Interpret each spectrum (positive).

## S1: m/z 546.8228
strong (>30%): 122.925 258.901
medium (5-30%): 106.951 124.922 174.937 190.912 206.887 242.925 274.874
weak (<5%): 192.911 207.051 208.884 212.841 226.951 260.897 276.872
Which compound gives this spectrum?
Likely inorganic or metal-containing ion. Confidence 0.80. RT = 81 s

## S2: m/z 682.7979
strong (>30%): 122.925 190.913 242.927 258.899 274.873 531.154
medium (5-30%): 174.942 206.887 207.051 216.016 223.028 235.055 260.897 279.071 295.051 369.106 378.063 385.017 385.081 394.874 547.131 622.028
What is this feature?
Likely inorganic or metal-containing ion. This scan alone may not settle the call. Confidence 0.73. RT = 82 s

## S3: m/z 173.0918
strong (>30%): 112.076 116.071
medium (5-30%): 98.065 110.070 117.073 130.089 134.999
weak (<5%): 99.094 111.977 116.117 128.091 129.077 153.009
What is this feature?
By mass alone: 116.071 C5H10NO2+. Candidate ion formulas, none certain: C7H13N2O3+ (45% of fragment height). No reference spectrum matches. RT = 109 s

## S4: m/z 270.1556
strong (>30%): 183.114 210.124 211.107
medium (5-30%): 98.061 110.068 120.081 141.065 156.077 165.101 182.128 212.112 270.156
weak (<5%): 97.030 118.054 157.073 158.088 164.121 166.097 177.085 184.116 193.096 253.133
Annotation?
Ion formula probably C11H20N5O3+. Confidence 0.73. RT = 117 s.
Annotated peaks: 97.030: C5H5O2+ loss of C6H15N5O; 98.061: C5H8NO+ loss of C6H12N4O2; 120.081: C8H10N+ loss of C3H10N4O3; 141.065: C6H9N2O2+ loss of C5H11N3O; 156.077: C6H10N3O2+ loss of C5H10N2O; 182.128: C9H16N3O+ loss of C2H4N2O2; 183.114: C9H15N2O2+ loss of C2H5N3O; 193.096: C10H13N2O2+ loss of CH7N3O; 210.124: C10H16N3O2+ loss of CH4N2O; 211.107: C10H15N2O3+ loss of CH5N3; 270.156: precursor

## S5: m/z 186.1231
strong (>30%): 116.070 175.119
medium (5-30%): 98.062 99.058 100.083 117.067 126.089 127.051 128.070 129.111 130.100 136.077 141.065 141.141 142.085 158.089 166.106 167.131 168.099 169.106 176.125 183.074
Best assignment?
Precursor loses C3H9N to 127.051. By mass alone: 116.070 C5H10NO2+. No formula scored well. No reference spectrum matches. RT = 127 s

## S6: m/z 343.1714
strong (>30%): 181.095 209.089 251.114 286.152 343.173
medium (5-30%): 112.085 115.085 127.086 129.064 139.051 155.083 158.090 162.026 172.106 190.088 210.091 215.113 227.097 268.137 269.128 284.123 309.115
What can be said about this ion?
Precursor loses C2H5NO2 to 268.137. By mass alone: 115.085 C5H11N2O+. No formula scored well. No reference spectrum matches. RT = 148 s

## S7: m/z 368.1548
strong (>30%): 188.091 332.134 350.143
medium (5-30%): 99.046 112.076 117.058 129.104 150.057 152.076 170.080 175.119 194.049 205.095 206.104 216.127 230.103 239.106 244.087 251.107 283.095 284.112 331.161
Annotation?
Precursor loses H2O to 350.143, 2 H2O to 332.134, C6H10O5 to 206.104, C6H12O6 to 188.091. No formula scored well. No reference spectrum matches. RT = 164 s

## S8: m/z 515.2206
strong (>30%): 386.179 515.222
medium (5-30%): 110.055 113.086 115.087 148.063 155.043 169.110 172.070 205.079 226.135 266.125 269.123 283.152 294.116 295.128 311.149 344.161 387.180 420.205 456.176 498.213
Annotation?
Precursor loses C5H7NO3 to 386.179. By mass alone: 115.087 C5H11N2O+. No formula scored well. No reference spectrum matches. RT = 177 s

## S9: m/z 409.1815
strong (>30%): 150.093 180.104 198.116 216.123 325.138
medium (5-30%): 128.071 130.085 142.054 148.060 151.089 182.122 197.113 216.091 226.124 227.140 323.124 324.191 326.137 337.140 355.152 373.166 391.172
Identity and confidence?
Ion formula probably C16H29N2O10+. This scan alone may not settle the call. Confidence 0.69. RT = 178 s.
Annotated peaks: 128.071: C6H10NO2+; 130.085: C6H12NO2+; 148.060: C5H10NO4+; 150.093: C9H12NO+; 180.104: C10H14NO2+; 197.113: C6H17N2O5+; 216.123: C10H18NO4+ loss of C6H11NO6; 226.124: C15H16NO+ loss of CH13NO9; 227.140: C11H19N2O3+ loss of C5H10O7; 323.124: C15H19N2O6+ loss of CH10O4; 325.138: C15H21N2O6+ loss of CH8O4; 337.140: C16H21N2O6+ loss of H8O4; 355.152: C16H23N2O7+ loss of 3 H2O; 391.172: C16H27N2O9+ loss of H2O

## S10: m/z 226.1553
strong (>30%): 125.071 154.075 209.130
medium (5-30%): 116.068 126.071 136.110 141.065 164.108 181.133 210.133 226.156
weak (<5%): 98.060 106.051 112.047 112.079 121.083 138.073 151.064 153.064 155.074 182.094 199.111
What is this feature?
Likely formula C11H19N3O2 ([M+H]+, ion C11H20N3O2+). Likely class: Carboxylic acids and derivatives. Confidence 0.88. RT = 205 s.
Possible structures for C11H19N3O2 [M+H]+ (probability): 0.39 NCCCCC1NC(=O)C2CCCN2C1=O; 0.61 other
Annotated peaks: 125.071: C6H9N2O+ loss of C5H11NO; 136.110: C9H14N+ loss of C2H6N2O2; 141.065: C6H9N2O2+ loss of C5H11N; 164.108: C10H14NO+ loss of CH6N2O; 181.133: C10H17N2O+ loss of CH3NO; 209.130: C11H17N2O2+ loss of NH3; 226.156: precursor

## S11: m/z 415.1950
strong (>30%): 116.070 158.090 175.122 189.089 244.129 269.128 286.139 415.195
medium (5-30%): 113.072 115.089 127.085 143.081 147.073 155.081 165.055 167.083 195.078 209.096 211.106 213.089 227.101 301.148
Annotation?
By mass alone: 116.070 C5H10NO2+, 113.072 C5H9N2O+. No formula scored well. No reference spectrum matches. RT = 222 s

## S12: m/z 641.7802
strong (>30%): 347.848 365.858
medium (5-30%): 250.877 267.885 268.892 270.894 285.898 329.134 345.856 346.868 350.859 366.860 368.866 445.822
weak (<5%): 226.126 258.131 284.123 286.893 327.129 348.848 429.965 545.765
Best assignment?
Likely inorganic or metal-containing ion. Confidence 0.80. RT = 274 s

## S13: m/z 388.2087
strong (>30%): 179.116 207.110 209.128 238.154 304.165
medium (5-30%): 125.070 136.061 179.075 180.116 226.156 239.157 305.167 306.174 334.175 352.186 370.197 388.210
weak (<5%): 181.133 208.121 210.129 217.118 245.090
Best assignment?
Precursor loses 2 H2O to 352.186, 3 H2O to 334.175. Candidate ion formulas, none certain: C17H30N3O7+ (91% of fragment height). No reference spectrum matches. RT = 298 s

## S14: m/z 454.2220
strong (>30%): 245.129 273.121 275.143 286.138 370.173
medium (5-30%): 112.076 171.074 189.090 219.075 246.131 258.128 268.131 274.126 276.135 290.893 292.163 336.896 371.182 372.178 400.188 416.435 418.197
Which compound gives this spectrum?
Precursor loses 2 H2O to 418.197, 3 H2O to 400.188. No formula scored well. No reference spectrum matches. RT = 318 s

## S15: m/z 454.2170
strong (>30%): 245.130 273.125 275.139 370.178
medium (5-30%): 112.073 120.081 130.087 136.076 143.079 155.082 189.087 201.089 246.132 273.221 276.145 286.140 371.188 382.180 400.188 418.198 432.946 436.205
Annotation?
Precursor loses H2O to 436.205, 2 H2O to 418.198, 3 H2O to 400.188. Candidate ion formulas, none certain: C21H32N3O8+ (90% of fragment height). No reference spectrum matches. RT = 319 s

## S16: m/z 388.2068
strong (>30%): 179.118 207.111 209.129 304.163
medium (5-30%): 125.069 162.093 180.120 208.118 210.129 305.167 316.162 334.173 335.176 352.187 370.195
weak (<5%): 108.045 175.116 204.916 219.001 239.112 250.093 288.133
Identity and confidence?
Precursor loses H2O to 370.195, 2 H2O to 352.187, 3 H2O to 334.173. No formula scored well. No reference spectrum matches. RT = 331 s

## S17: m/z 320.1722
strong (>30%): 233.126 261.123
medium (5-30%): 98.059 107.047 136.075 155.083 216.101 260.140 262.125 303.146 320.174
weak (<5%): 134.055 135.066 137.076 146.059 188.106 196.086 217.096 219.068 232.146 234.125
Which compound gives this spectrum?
Tentatively N=C(N)NCCCC1NC(=O)C(Cc2ccc(O)cc2)NC1=O or a related isomer (C15H21N5O3, [M+H]+). Confidence 0.65. RT = 385 s.
Possible structures for C15H21N5O3 [M+H]+ (probability): 0.65 N=C(N)NCCCC1NC(=O)C(Cc2ccc(O)cc2)NC1=O; 0.35 other
Annotated peaks: 136.075: C8H10NO+ loss of C7H12N4O2; 155.083: C7H11N2O2+ loss of C8H11N3O; 216.101: C13H14NO2+ loss of C2H8N4O; 233.126: C13H17N2O2+ loss of C2H5N3O; 234.125: C12H16N3O2+ loss of C3H6N2O; 260.140: C14H18N3O2+ loss of CH4N2O; 261.123: C14H17N2O3+ loss of CH5N3; 303.146: C15H19N4O3+ loss of NH3; 320.174: precursor

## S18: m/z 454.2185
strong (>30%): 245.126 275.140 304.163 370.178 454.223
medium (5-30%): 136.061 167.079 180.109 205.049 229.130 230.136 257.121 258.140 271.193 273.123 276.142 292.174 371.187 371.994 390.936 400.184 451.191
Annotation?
Precursor loses 3 H2O to 400.184. No formula scored well. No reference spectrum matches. RT = 388 s

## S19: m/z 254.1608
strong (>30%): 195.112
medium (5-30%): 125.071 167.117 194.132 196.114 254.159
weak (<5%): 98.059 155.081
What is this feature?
Tentatively Verpacamide A, NC(N)=NCCCC1NC(=O)C2CCCN2C1=O or a related isomer (C11H19N5O2, [M+H]+). Confidence 0.51. RT = 426 s.
Possible structures for C11H19N5O2 [M+H]+ (probability): 0.45 Verpacamide A, NC(N)=NCCCC1NC(=O)C2CCCN2C1=O; 0.55 other
Annotated peaks: 125.071: C6H9N2O+ loss of C5H11N3O; 155.081: C7H11N2O2+ loss of C4H9N3; 167.117: C9H15N2O+ loss of C2H5N3O; 195.112: C10H15N2O2+ loss of CH5N3; 254.159: precursor

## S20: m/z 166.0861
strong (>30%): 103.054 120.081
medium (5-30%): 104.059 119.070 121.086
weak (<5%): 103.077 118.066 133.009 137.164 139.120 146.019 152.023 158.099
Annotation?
Tentatively Phenylalanine, NC(Cc1ccccc1)C(=O)O (C9H11NO2, [M+H]+). Confidence 0.61. RT = 445 s.
Possible structures for C9H11NO2 [M+H]+ (probability): 0.61 Phenylalanine, NC(Cc1ccccc1)C(=O)O; 0.39 other
Annotated peaks: 103.054: C8H7+ loss of CH5NO2; 120.081: C8H10N+ loss of CH2O2

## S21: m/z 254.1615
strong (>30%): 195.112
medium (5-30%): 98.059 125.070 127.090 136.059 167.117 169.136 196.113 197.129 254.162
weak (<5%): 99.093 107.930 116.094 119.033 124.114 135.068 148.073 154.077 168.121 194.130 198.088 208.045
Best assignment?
Tentatively Verpacamide A, NC(N)=NCCCC1NC(=O)C2CCCN2C1=O or a related isomer (C11H19N5O2, [M+H]+). Confidence 0.62. RT = 468 s.
Possible structures for C11H19N5O2 [M+H]+ (probability): 0.62 Verpacamide A, NC(N)=NCCCC1NC(=O)C2CCCN2C1=O; 0.38 other
Annotated peaks: 98.059: C5H8NO+ loss of C6H12N4O; 125.070: C6H9N2O+ loss of C5H11N3O; 167.117: C9H15N2O+ loss of C2H5N3O; 195.112: C10H15N2O2+ loss of CH5N3; 197.129: C10H17N2O2+ loss of CH3N3; 254.162: precursor

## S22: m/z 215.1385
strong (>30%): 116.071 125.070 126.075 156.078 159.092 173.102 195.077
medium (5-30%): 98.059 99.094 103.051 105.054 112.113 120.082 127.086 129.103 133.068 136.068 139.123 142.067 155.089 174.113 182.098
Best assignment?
By mass alone: 116.071 C5H10NO2+, 112.113 C7H14N+, 105.054 C4H9O3+. No formula scored well. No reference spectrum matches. RT = 503 s

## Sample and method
Study organism: Colostethus panamansis
MS platform: maXis
Sample metadata: setting: dorsal skin; medium: R2A broth; extract: ethyl acetate
Data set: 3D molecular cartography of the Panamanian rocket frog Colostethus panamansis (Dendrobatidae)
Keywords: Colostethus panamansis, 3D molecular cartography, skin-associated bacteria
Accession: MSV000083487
